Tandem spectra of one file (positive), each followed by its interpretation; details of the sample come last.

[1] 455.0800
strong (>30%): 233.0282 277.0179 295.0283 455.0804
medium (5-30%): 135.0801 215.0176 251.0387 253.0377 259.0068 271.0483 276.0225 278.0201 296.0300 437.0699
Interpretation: Losses from the precursor: H2O to 437.0699. Small ions: 135.0801 C9H11O+. Ranked ion formulas (unconfirmed): C15H20KN4O10+ 0.32. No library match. Elutes at 2.7 min.

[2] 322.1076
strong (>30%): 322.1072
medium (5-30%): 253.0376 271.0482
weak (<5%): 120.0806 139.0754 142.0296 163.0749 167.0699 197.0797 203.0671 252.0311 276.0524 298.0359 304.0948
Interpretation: Small ions: 139.0754 C8H11O2+, 120.0806 C8H10N+. No formula scored well. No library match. Elutes at 2.8 min.

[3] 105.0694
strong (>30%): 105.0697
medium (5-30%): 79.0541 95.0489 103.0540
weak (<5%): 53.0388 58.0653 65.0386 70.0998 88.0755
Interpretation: Ion formula C8H9+; adduct and structure open. Elutes at 2.7 min.

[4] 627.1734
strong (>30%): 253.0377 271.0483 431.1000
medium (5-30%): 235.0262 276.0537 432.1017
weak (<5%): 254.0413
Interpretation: Ranked ion formulas (unconfirmed): C29H31N4O10S+ 0.09. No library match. Elutes at 2.7 min.

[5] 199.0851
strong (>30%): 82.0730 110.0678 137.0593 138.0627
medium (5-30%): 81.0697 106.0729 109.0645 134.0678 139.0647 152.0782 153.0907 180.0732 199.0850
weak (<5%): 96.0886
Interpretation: Small ions: 153.0907 C9H13O2+, 109.0645 C7H9O+, 81.0697 C6H9+. No formula scored well. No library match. Elutes at 2.7 min.

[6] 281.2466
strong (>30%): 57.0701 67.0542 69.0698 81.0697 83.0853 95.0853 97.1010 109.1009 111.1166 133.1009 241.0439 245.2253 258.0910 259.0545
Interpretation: Losses from the precursor: 2 H2O to 245.2253. Small ions: 111.1166 C8H15+, 109.1009 C8H13+, 97.1010 C7H13+, 95.0853 C7H11+, 83.0853 C6H11+, 81.0697 C6H9+, 69.0698 C5H9+, 67.0542 C5H7+, 57.0701 C4H9+. No formula scored well. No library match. Elutes at 2.8 min.

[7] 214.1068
strong (>30%): 157.0644 172.0964 [C8H14NO3+ (loss of C2H2O)]
medium (5-30%): 57.0700 [C4H9+] 85.0646 [C5H9O+] 86.0962 [C5H12N+] 129.0696 145.0645 151.0730 173.0968 214.1068 [C10H16NO4+ (precursor)]
weak (<5%): 71.0490 [C4H7O+] 139.0387 [C7H7O3+ (loss of C3H9NO)] 196.0963 [C10H14NO3+ (loss of H2O)] 197.0800 [C10H13O4+ (loss of NH3)]
Interpretation: Best ion formula, uncertain: C10H16NO4+. Elutes at 2.8 min.

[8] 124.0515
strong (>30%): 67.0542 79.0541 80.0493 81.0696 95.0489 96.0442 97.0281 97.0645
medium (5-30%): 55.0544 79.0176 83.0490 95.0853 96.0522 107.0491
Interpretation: Small ions: 107.0491 C7H7O+, 97.0281 C5H5O2+, 96.0442 C5H6NO+, 95.0489 C6H7O+, 83.0490 C5H7O+, 80.0493 C5H6N+, 79.0541 C6H7+, 79.0176 C5H3O+, 67.0542 C5H7+, 55.0544 C4H7+. No formula scored well. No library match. Elutes at 2.8 min.

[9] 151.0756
strong (>30%): 95.0489 [C6H7O+ (loss of C3H4O)] 95.0853 [C7H11+ (loss of C2O2)] 105.0697 [C8H9+ (loss of CH2O2)] 109.0646 [C7H9O+ (loss of C2H2O)] 110.0598 123.0801 [C8H11O+ (loss of CO)] 133.0645 [C9H9O+ (loss of H2O)] 151.0747 [C9H11O2+ (precursor)]
medium (5-30%): 67.0542 [C5H7+ (loss of C4H4O2)] 79.0541 [C6H7+ (loss of C3H4O2)] 81.0697 [C6H9+ (loss of C3H2O2)] 91.0540 [C7H7+ (loss of C2H4O2)] 107.0852 [C8H11+ (loss of CO2)] 123.0438 [C7H7O2+ (loss of C2H4)]
Interpretation: Ion formula C9H11O2+; adduct and structure open. Elutes at 2.7 min.

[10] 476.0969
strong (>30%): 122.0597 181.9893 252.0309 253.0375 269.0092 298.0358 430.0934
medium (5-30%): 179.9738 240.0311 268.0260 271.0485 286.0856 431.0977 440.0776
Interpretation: Small ions: 122.0597 C7H8NO+. No formula scored well. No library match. Elutes at 2.8 min.

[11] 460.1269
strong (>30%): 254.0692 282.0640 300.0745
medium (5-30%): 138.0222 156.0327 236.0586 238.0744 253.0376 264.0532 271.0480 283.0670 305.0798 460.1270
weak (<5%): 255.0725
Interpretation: No formula scored well. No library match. Elutes at 2.8 min.

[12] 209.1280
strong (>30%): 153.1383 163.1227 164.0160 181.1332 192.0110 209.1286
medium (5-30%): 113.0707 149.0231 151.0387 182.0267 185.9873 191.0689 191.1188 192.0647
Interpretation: Ion formula C11H17N2O2+; adduct and structure open. Elutes at 2.6 min.

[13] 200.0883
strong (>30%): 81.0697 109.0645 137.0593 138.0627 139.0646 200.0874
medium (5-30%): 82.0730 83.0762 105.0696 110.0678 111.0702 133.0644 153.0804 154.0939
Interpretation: No formula scored well. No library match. Elutes at 2.7 min.

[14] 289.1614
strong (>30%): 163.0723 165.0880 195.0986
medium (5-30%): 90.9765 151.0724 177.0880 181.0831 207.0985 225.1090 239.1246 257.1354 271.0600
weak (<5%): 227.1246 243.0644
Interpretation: Best ion formula, uncertain: C10H21N6O4+. Elutes at 2.5 min.

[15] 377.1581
strong (>30%): 181.0854 [C10H13O3+] 197.0804 [C10H13O4+]
medium (5-30%): 93.0697 [C7H9+] 109.0646 [C7H9O+] 121.0645 [C8H9O+] 135.0801 [C9H11O+] 137.0594 [C8H9O2+] 139.0750 [C8H11O2+] 163.0749 [C10H11O2+] 182.0889 243.0871
weak (<5%): 81.0698 198.0837
Interpretation: Ion C20H25O7+, likely [M+H]+ of C20H24O7; structure open. Elutes at 2.7 min.

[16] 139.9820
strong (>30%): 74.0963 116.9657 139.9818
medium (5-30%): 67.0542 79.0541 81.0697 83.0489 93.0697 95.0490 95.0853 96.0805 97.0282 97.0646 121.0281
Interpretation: No formula scored well. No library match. Elutes at 2.6 min.

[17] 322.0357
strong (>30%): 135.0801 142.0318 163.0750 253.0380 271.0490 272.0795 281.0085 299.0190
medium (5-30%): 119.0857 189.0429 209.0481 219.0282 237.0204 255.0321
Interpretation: Reads as iron adduct ion (FeC13H16NO5+). This scan alone may not settle the call. Elutes at 2.5 min.

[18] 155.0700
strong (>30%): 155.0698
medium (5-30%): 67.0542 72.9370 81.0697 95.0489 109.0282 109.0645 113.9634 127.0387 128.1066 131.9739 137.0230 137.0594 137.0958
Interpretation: Losses from the precursor: H2O to 137.0594, C2H4 to 127.0387, C2H6O to 109.0282, C2H2O3 to 81.0697. Small ions: 127.0387 C6H7O3+, 109.0645 C7H9O+, 109.0282 C6H5O2+, 95.0489 C6H7O+, 81.0697 C6H9+, 67.0542 C5H7+. No formula scored well. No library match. Elutes at 2.6 min.

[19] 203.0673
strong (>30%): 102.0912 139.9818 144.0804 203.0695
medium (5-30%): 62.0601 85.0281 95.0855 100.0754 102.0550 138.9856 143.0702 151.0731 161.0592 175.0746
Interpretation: Ion formula C10H12NaO3+; adduct and structure open. This ion alone may not settle the call. Elutes at 2.5 min.

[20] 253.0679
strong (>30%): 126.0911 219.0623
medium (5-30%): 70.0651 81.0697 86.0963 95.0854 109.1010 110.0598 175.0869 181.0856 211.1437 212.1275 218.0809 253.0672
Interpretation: Small ions: 110.0598 C6H8NO+, 95.0854 C7H11+, 81.0697 C6H9+, 70.0651 C4H8N+. No formula scored well. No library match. Elutes at 2.6 min.

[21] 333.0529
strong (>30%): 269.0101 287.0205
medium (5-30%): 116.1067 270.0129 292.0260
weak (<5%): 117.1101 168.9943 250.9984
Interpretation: Best ion formula, uncertain: C15H13N2O5S+. This ion alone may not settle the call. Much of the strong signal is not assigned to this ion. Elutes at 2.8 min.

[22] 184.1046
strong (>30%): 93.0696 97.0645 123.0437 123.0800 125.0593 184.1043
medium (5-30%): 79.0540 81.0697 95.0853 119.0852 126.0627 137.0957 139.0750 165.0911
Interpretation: Ion C10H15O3+, likely [M+H]+ of C10H14O3; structure open. What was isolated is the M+1 isotope of that ion. Elutes at 2.8 min.

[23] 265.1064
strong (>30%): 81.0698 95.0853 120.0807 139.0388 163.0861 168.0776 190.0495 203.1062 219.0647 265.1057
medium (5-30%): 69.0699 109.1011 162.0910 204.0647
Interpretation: Losses from the precursor: C2H6O to 219.0647. Small ions: 139.0388 C7H7O3+, 120.0807 C8H10N+, 109.1011 C8H13+, 95.0853 C7H11+, 81.0698 C6H9+, 69.0699 C5H9+. Often a marker: 120.0807 (phenylalanine immonium); isomers are possible. No formula scored well. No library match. Elutes at 2.5 min.

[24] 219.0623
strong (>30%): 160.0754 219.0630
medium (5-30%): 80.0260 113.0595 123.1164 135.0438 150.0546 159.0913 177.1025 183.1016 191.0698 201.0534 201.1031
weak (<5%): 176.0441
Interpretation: Best ion formula, uncertain: C10H12NaO4+. This scan alone may not settle the call. Elutes at 2.6 min.

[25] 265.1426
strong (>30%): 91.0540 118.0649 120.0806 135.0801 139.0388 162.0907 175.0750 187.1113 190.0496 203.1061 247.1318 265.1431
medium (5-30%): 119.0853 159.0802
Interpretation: Losses from the precursor: H2O to 247.1318, C6H10O4 to 119.0853. Small ions: 139.0388 C7H7O3+, 135.0801 C9H11O+, 120.0806 C8H10N+, 119.0853 C9H11+, 118.0649 C8H8N+, 91.0540 C7H7+. Often a marker: 120.0806 (phenylalanine immonium), 91.0540 (benzyl or tropylium); isomers are possible. No formula scored well. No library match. Elutes at 2.6 min.

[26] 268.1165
strong (>30%): 161.0230 193.0493 [C10H9O4+ (loss of C3H9NO)]
medium (5-30%): 70.0651 [C4H8N+] 76.0756 [C3H10NO+] 95.0853 [C7H11+] 133.0282 [C8H5O2+] 136.0616 137.0595 [C8H9O2+] 142.0863 [C7H12NO2+] 163.0746 [C10H11O2+] 199.0049 209.0795 [C11H13O4+ (loss of C2H5NO)] 216.0538 268.1173 [C13H18NO5+ (precursor)]
Interpretation: Best ion formula, uncertain: C13H18NO5+. Elutes at 2.5 min.

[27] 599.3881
strong (>30%): 84.0806 [C5H10N+] 123.1165 [C9H15+] 184.1692 [C11H22NO+] 216.1225 [C10H18NO4+] 298.2005 [C16H28NO4+] 599.3886 [C31H55N2O9+ (precursor)]
medium (5-30%): 81.0697 [C6H9+] 102.0911 [C5H12NO+] 159.0648 [C7H11O4+] 166.1588 [C11H20N+] 202.1071 [C9H16NO4+] 285.1802 [C14H25N2O4+] 385.2688 [C20H37N2O5+] 499.3001 [C25H43N2O8+]
Interpretation: Best ion formula, uncertain: C31H55N2O9+. Elutes at 2.8 min.

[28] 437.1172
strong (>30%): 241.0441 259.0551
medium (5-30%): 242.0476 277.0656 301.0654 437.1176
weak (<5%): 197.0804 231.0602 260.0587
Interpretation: No formula scored well. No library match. Elutes at 2.6 min.

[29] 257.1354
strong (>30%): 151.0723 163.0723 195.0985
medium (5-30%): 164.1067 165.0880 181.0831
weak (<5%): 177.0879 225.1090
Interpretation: Small ions: 164.1067 C10H14NO+. Ranked ion formulas (unconfirmed): C11H22NaO5+ 0.10. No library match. Elutes at 2.6 min.

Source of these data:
Sample origin: Alternaria
Instrument: Q Exactive
Preparation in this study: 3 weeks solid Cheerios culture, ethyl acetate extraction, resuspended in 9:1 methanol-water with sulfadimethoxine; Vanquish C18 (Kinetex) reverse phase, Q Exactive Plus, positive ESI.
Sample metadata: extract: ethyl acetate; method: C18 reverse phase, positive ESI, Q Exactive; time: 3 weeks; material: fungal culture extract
Study: Chemical and Genetic Fungal Diversity
MassIVE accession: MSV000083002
